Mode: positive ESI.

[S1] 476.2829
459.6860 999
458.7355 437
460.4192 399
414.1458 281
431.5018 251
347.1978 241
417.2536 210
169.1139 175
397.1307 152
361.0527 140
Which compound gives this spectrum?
Formula: undetermined. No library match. Observed at 1.9 min.

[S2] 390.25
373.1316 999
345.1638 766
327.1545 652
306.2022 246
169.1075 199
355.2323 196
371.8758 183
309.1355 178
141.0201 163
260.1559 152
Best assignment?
Fragments with one fitting formula: 169.1075 C7H13N4O+. Formula: undetermined. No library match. Observed at 2.1 min.

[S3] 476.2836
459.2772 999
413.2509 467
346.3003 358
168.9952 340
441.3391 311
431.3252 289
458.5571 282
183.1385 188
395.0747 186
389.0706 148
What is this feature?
Formula: undetermined. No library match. Observed at 0.8 min.

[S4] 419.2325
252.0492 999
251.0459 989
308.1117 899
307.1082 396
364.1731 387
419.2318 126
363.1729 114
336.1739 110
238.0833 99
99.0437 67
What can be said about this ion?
Fragments with one fitting formula: 99.0437 C5H7O2+. Formula: undetermined. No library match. Observed at 3.0 min.

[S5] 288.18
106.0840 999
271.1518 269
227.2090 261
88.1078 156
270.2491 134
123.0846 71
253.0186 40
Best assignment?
Formula: undetermined. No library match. Observed at 3.1 min.

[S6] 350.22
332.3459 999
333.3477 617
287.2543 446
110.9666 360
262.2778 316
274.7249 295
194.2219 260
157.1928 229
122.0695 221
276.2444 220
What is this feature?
Formula: undetermined. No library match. Observed at 2.4 min.

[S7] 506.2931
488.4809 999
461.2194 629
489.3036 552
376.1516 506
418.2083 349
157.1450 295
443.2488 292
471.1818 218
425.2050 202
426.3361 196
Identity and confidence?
Formula: undetermined. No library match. Observed at 1.3 min.

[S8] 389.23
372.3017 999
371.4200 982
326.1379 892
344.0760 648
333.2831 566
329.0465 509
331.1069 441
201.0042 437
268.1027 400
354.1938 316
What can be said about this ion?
Formula: undetermined. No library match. Observed at 2.1 min.

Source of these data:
Organism: Homo sapiens
Instrument: LTQ Orbitrap Velos
Study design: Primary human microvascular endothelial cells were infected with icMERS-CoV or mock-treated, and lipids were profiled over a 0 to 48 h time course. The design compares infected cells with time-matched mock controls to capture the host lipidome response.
Sample metadata: method: lipidomics, positive mode, HSS T3 column, LTQ Orbitrap Velos; extract: MPLEx chloroform phase (lipids); material: primary human microvascular endothelial cells; treatment: mock infection; time: 36 h
Title: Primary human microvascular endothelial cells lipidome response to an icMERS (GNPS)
